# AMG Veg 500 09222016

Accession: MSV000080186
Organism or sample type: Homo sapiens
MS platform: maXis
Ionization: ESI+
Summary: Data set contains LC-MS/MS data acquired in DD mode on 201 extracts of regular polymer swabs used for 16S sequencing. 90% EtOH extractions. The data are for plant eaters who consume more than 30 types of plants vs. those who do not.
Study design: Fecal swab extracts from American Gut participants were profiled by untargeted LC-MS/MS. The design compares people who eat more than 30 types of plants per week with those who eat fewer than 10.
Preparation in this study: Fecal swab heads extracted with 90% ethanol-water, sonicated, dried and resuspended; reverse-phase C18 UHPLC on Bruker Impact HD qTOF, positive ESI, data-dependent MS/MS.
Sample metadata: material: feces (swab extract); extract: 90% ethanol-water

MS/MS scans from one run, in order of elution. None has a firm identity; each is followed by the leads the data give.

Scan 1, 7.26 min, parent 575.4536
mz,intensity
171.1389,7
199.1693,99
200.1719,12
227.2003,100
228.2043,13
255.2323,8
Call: Likely CCCCCCCCCCCC(=O)OCCOCCOCCOCCOCCOC(=O)CCCCCCCCC or a close isomer (C32H62O8, [M+H]+). Class: Glycerolipids.
Possible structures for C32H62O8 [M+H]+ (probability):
- CCCCCCCCCCCC(=O)OCCOCCOCCOCCOCCOC(=O)CCCCCCCCC 71%
- none of these 29%
Peaks:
- 255.2323 C16H31O2+
- 227.2003 C14H27O2+
- 199.1693 C12H23O2+

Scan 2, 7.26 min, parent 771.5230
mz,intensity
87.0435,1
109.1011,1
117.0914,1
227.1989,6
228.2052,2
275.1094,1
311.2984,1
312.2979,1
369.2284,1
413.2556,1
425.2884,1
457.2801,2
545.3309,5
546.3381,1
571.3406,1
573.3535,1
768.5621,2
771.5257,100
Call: By mass alone: 117.0914 C6H13O2+, 109.1011 C8H13+, 87.0435 C4H7O2+. Formula: undetermined. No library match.

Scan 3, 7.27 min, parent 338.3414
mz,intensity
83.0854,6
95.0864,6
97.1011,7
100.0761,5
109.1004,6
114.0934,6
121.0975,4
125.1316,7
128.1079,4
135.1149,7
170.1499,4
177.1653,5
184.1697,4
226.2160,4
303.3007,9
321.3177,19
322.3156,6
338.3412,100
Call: The ion is C22H44NO+.

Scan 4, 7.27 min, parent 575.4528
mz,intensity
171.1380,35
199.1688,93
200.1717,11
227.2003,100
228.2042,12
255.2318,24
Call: Likely CCCCCCCCCCCC(=O)OCCOCCOCCOCCOCCOC(=O)CCCCCCCCC or a close isomer (C32H62O8, [M+H]+). Class: Glycerolipids.
Possible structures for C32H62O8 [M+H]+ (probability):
- CCCCCCCCCCCC(=O)OCCOCCOCCOCCOCCOC(=O)CCCCCCCCC 71%
- none of these 29%
Peaks:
- 255.2318 C16H31O2+
- 227.2003 C14H27O2+
- 199.1688 C12H23O2+
- 171.1380 C10H19O2+

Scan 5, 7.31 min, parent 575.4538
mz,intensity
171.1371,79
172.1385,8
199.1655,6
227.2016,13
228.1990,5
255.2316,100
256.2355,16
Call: [M+H]+ of C32H62O8; a weak lead is CCCCCCCCCCCC(=O)OCCOCCOCCOCCOCCOC(=O)CCCCCCCCC or something close to it. A better scan would help confirm this.
Possible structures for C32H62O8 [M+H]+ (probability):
- CCCCCCCCCCCC(=O)OCCOCCOCCOCCOCCOC(=O)CCCCCCCCC 64%
- none of these 36%
Peaks:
- 255.2316 C16H31O2+
- 171.1371 C10H19O2+

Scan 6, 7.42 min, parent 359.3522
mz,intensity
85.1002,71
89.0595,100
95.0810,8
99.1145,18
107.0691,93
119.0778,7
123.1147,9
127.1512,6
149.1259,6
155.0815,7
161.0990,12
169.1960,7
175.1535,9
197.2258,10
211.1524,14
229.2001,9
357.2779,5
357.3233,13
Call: Likely formula C22H46O3 ([M+H]+, ion C22H47O3+). A better scan would help confirm this.
Possible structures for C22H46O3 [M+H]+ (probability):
- 2-(2-octadecoxyethoxy)ethanol, CCCCCCCCCCCCCCCCCCOCCOCCO 37%
- 2-[2-(16-methylheptadecoxy)ethoxy]ethanol, CC(C)CCCCCCCCCCCCCCCOCCOCCO 3%
- none of these 60%
Peaks:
- 197.2258 C14H29+
- 107.0691 C4H11O3+
- 85.1002 C6H13+

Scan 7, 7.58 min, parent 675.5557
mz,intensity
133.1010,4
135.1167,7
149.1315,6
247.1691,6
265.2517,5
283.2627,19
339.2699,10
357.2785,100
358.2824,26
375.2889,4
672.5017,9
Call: Likely formula C42H74O6 ([M+H]+, ion C42H75O6+). Class: Steroids and steroid derivatives.
Possible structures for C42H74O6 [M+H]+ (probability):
- CCCCCCC(O)CCCCCCCCCCC(=O)OC1CCC2(C)C(CCC3C2CC(O)C2(C)C(C(C)CCC(=O)O)CCC32)C1 (in silico) 8%
- CCCCCCC(O)CCCCCCCCCCC(=O)OC1CCC2(C)C(C1)CC(O)C1C2CCC2(C)C(C(C)CCC(=O)O)CCC12 (in silico) 6%
- none of these 86%
Peaks:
- 375.2889 C24H39O3+
- 357.2785 C24H37O2+
- 283.2627 C18H35O2+
- 265.2517 C18H33O+
- 247.1691 C16H23O2+
- 149.1315 C11H17+
- 135.1167 C10H15+
- 133.1010 C10H13+

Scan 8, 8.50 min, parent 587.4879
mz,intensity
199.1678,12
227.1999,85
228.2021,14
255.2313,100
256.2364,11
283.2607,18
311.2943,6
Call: Ion formula probably C34H67O7+.
Peaks:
- 311.2943 C20H39O2+
- 255.2313 C16H31O2+
- 227.1999 C14H27O2+
- 199.1678 C12H23O2+
